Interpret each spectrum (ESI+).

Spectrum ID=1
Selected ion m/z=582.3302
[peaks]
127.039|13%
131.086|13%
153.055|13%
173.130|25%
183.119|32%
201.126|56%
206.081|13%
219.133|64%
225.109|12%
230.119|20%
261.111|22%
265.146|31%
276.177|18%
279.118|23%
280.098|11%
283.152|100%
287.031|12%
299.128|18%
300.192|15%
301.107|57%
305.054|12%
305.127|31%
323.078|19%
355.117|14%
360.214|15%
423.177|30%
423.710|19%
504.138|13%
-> [2M+NH4]+ of C15H22O5, probably CC(C)(O)C1=CCC23COC(C2)C(O)(C(=O)O)CCC13. This ion alone may not settle the call. Confidence 0.89. tR 2.2 min.
Fragment ions: 323.078 = C15H15O8+; 301.107 = C17H17O5+; 299.128 = C18H19O4+; 283.152 = C15H23O5+; 280.098 = C17H14NO3+; 279.118 = C22H15+; 261.111 = C15H17O4+; 230.119 = C14H16NO2+; 206.081 = C11H12NO3+; 201.126 = C14H17O+; 183.119 = C14H15+; 173.130 = C13H17+; 153.055 = C8H9O3+; 131.086 = C10H11+; 127.039 = C6H7O3+

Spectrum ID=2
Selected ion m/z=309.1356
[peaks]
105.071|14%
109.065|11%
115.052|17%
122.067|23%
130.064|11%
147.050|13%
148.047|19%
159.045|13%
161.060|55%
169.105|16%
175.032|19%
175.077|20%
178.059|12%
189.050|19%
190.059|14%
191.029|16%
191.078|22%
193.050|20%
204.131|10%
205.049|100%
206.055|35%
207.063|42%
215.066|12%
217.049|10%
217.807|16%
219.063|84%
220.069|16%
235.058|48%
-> Tentatively Toddalolactone, COc1cc2oc(=O)ccc2c(OC)c1CC(O)C(C)(C)O or a related isomer (C16H20O6, [M+H]+). Confidence 0.56. tR 2.4 min.
Fragment ions: 235.058 = C12H11O5+ (C4H10O lost); 219.063 = C12H11O4+ (C4H10O2 lost); 207.063 = C11H11O4+; 205.049 = C11H9O4+; 193.050 = C10H9O4+; 175.077 = C11H11O2+; 161.060 = C10H9O2+; 159.045 = C10H7O2+; 109.065 = C7H9O+; 105.071 = C8H9+
Ranked candidates for C16H20O6 [M+H]+: Toddalolactone, COc1cc2oc(=O)ccc2c(OC)c1CC(O)C(C)(C)O 0.47; Isomexoticin, COc1cc(OC)c2ccc(=O)oc2c1CC(O)C(C)(C)O 0.20; other 0.33

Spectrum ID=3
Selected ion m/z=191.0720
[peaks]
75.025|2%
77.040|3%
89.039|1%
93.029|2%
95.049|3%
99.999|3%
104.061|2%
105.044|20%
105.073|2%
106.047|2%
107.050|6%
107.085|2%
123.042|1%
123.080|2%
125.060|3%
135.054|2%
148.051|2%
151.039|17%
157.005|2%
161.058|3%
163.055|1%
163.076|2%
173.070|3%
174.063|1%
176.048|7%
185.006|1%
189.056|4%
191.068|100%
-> Ion C11H11O3+, likely [M+H]+ of C11H10O3; structure open. tR 2.5 min.

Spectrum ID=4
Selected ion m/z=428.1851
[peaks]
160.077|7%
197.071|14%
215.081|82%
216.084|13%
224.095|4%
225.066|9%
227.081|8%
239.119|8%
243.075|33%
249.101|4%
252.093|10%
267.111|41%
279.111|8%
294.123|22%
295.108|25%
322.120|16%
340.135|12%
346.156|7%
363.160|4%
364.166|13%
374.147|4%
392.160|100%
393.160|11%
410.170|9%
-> Tentative composition C22H26N3O6+. Confidence 0.69. tR 2.6 min.
Fragment ions: 410.170 = C22H24N3O5+ (H2O lost); 392.160 = C22H22N3O4+ (2 H2O lost); 364.166 = C21H22N3O3+ (CH2O2 + H2O lost); 346.156 = C21H20N3O2+ (CH6O4 lost); 322.120 = C18H16N3O3+; 295.108 = C17H15N2O3+; 294.123 = C17H16N3O2+; 279.111 = C17H15N2O2+; 267.111 = C16H15N2O2+; 249.101 = C16H13N2O+; 243.075 = C13H11N2O3+; 239.119 = C15H15N2O+; 227.081 = C13H11N2O2+; 225.066 = C13H9N2O2+; 215.081 = C12H11N2O2+; 197.071 = C12H9N2O+; 160.077 = C10H10NO+

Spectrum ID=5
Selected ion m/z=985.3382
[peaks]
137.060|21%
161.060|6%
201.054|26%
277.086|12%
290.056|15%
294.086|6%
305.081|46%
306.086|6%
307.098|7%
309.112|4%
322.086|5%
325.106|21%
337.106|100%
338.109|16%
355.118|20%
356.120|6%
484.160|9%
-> Tentative composition C48H57O22+. Confidence 0.54. tR 2.7 min.
Fragment ions: 355.118 = C20H19O6+; 337.106 = C20H17O5+; 325.106 = C19H17O5+; 309.112 = C19H17O4+; 307.098 = C19H15O4+; 305.081 = C19H13O4+; 277.086 = C18H13O3+; 201.054 = C12H9O3+; 161.060 = C10H9O2+; 137.060 = C8H9O2+

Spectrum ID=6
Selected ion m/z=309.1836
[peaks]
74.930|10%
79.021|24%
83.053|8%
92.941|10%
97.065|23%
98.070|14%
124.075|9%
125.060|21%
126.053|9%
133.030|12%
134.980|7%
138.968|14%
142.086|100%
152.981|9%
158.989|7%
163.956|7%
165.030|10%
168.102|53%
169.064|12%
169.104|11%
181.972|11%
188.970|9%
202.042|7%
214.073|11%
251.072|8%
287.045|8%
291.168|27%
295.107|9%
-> Tentative composition C16H25N2O4+. Confidence 0.52. tR 2.8 min.
Fragment ions: 291.168 = C16H23N2O3+ (H2O lost); 169.064 = C12H9O+; 168.102 = C9H14NO2+; 165.030 = C7H5N2O3+; 142.086 = C7H12NO2+; 133.030 = C8H5O2+; 126.053 = C6H8NO2+; 125.060 = C7H9O2+; 124.075 = C7H10NO+; 97.065 = C6H9O+

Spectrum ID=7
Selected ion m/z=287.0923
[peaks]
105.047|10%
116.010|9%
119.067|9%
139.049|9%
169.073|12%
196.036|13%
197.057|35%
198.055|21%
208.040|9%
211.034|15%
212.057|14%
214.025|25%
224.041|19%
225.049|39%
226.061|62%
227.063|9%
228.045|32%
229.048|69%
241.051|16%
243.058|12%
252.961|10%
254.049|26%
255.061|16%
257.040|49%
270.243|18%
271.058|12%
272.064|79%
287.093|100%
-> Tentative composition C16H15O5+. Some main peaks are unassigned, so the spectrum may be mixed. tR 3.0 min.

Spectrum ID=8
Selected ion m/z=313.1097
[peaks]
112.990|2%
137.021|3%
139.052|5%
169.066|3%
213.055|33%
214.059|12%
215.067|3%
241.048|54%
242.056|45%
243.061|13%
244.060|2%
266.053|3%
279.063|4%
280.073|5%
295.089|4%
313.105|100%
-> Ion C18H17O5+, likely [M+H]+ of C18H16O5; structure open. Confidence 0.78. tR 3.3 min.
Fragment ions: 313.105 = C18H17O5+ precursor; 279.063 = C17H11O4+ (CH6O lost); 241.048 = C14H9O4+ (C4H8O lost); 213.055 = C13H9O3+; 169.066 = C12H9O+

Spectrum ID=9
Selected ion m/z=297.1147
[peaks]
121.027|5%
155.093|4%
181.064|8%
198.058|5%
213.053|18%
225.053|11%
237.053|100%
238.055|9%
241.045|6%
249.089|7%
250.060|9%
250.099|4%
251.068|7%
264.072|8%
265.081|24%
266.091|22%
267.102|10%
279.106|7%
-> Tentative composition C18H17O4+. Confidence 0.66. tR 3.4 min.
Fragment ions: 267.102 = C17H15O3+ (CH2O lost); 251.068 = C16H11O3+ (C2H6O lost); 249.089 = C17H13O2+ (CH4O2 lost); 237.053 = C15H9O3+ (C3H8O lost); 225.053 = C14H9O3+ (C4H8O lost); 213.053 = C13H9O3+ (C5H8O lost); 181.064 = C13H9O+; 121.027 = C7H5O2+
Ranked candidates for C18H16O4 [M+H]+: butantrone, CCCC(=O)C1c2cccc(O)c2C(=O)c2c(O)cccc21 0.27; other 0.73

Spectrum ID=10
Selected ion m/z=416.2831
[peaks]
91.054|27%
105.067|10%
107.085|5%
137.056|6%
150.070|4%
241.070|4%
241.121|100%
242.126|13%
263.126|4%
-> Tentative composition C25H38NO4+. Confidence 0.80. tR 3.7 min.
Fragment ions: 263.126 = C15H19O4+; 241.121 = C16H17O2+; 107.085 = C8H11+; 91.054 = C7H7+

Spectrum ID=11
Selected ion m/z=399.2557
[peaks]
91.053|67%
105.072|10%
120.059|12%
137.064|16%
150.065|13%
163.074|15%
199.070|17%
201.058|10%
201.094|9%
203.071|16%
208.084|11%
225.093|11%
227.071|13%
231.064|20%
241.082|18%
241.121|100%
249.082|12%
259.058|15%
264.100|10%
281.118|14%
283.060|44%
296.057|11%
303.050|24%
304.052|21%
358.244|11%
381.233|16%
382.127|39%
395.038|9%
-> Tentative composition C25H35O4+. This ion alone may not settle the call. Some main peaks are unassigned, so the spectrum may be mixed. tR 3.7 min.

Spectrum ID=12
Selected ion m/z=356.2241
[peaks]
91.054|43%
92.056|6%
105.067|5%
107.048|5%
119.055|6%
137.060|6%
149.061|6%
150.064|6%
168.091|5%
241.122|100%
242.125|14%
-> Tentative composition C22H30NO3+. Confidence 0.54. tR 3.9 min.
Fragment ions: 241.122 = C16H17O2+; 149.061 = C9H9O2+; 137.060 = C8H9O2+; 107.048 = C7H7O+; 91.054 = C7H7+

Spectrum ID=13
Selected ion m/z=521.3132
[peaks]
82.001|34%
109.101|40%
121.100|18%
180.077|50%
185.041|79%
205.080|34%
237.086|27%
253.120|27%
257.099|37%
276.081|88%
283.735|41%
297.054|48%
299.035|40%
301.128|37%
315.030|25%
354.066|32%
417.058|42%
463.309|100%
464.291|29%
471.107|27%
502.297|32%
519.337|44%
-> Tentatively CCCCCCCCCc1ccc(OCCOCCOCCOCCOCCOCC(=O)O)cc1 or a related isomer (C27H46O8, [M+Na]+). This ion alone may not settle the call. Confidence 0.51. tR 4.2 min.
Fragment ions: 463.309 = C27H43O6+ (H3NaO2 lost); 185.041 = C6H10NaO5+

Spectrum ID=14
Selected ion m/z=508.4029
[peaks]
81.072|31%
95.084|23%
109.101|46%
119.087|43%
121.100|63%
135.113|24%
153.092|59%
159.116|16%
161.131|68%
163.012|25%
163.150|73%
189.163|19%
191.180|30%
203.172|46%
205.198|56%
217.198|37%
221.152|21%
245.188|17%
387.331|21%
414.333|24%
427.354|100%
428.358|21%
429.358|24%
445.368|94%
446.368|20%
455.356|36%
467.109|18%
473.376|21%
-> Tentative composition C30H54NO5+. Confidence 0.66. tR 4.4 min.
Fragment ions: 455.356 = C30H47O3+ (2 H2O + NH3 lost); 446.368 = C28H48NO3+ (C2H6O2 lost); 445.368 = C29H49O3+ (CH5NO2 lost); 427.354 = C29H47O2+ (CH7NO3 lost); 245.188 = C17H25O+; 221.152 = C14H21O2+; 191.180 = C14H23+; 189.163 = C14H21+; 163.150 = C12H19+; 161.131 = C12H17+; 159.116 = C12H15+; 153.092 = C9H13O2+; 121.100 = C9H13+; 119.087 = C9H11+; 109.101 = C8H13+; 95.084 = C7H11+; 81.072 = C6H9+

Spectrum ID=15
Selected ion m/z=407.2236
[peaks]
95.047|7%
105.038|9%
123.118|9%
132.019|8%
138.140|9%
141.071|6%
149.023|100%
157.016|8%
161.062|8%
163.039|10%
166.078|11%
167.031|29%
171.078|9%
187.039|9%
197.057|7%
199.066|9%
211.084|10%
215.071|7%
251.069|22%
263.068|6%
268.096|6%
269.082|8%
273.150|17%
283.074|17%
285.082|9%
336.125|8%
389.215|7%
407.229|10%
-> Tentatively COc1ccc(C(=O)C=Cc2ccc(O)cc2)c(O)c1CC=C(C)CCC=C(C)C or a related isomer (C26H30O4, [M+H]+). A better scan would help confirm this. Confidence 0.54. tR 4.6 min.
Fragment ions: 389.215 = C26H29O3+ (H2O lost); 273.150 = C17H21O3+; 269.082 = C16H13O4+; 263.068 = C17H11O3+; 251.069 = C16H11O3+; 215.071 = C13H11O3+; 187.039 = C11H7O3+; 163.039 = C9H7O3+; 149.023 = C8H5O3+; 141.071 = C11H9+; 123.118 = C9H15+
Ranked candidates for C26H30O4 [M+H]+: COc1ccc(C(=O)C=Cc2ccc(O)cc2)c(O)c1CC=C(C)CCC=C(C)C 0.20; COc1ccc(C(=O)C=Cc2ccc(OCC=C(C)C)cc2)c(O)c1CC=C(C)C 0.10; other 0.70

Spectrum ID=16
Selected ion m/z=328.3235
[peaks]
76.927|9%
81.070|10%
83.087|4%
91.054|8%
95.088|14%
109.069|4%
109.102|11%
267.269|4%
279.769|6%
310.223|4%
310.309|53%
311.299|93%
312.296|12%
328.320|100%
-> Composition C20H42NO2+; not identified further. tR 4.7 min.

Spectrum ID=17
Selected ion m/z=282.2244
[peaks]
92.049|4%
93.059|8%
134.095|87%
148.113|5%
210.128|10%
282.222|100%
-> [M+H]+ of C20H27N; best candidate, uncertain: N-phenyl-4-(2,4,4-trimethylpentan-2-yl)aniline, CC(C)(C)CC(C)(C)c1ccc(Nc2ccccc2)cc1. Class: Benzene and substituted derivatives. Confidence 0.55. tR 4.7 min.
Fragment ions: 282.222 = C20H28N+ precursor; 210.128 = C15H16N+ (C5H12 lost); 148.113 = C10H14N+; 134.095 = C9H12N+; 92.049 = C6H6N+
Ranked candidates for C20H27N [M+H]+: N-phenyl-4-(2,4,4-trimethylpentan-2-yl)aniline, CC(C)(C)CC(C)(C)c1ccc(Nc2ccccc2)cc1 0.55; DBDPA, CC(C)(C)c1ccc(Nc2ccc(C(C)(C)C)cc2)cc1 0.10; 4-(2-methylheptan-2-yl)-N-phenylaniline, CCCCCC(C)(C)c1ccc(Nc2ccccc2)cc1 0.06; other 0.29

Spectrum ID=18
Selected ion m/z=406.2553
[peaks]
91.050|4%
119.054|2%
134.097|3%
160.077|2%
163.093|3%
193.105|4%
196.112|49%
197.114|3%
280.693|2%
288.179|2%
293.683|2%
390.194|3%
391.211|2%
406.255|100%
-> [M+H]+ of C30H31N; best candidate, uncertain: diAMS, CC(C)(c1ccccc1)c1ccc(Nc2ccc(C(C)(C)c3ccccc3)cc2)cc1. Confidence 0.62. tR 4.9 min.
Fragment ions: 406.255 = C30H32N+ precursor; 196.112 = C14H14N+; 134.097 = C9H12N+
Ranked candidates for C30H31N [M+H]+: diAMS, CC(C)(c1ccccc1)c1ccc(Nc2ccc(C(C)(C)c3ccccc3)cc2)cc1 0.62; 3-methyl-N,N-bis(4-methylphenyl)-4-(3-phenylpropyl)aniline, Cc1ccc(N(c2ccc(C)cc2)c2ccc(CCCc3ccccc3)c(C)c2)cc1 0.04; other 0.34

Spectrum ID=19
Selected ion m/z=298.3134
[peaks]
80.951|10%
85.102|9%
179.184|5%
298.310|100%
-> Tentative composition C19H40NO+. tR 5.2 min.

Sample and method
Mass spectrometer: Maxis II HD Bruker q-TOF
Sample: run type: standard; material: 4,5-dihydroxy-3-propylcyclopent-2-en-1-one
Project: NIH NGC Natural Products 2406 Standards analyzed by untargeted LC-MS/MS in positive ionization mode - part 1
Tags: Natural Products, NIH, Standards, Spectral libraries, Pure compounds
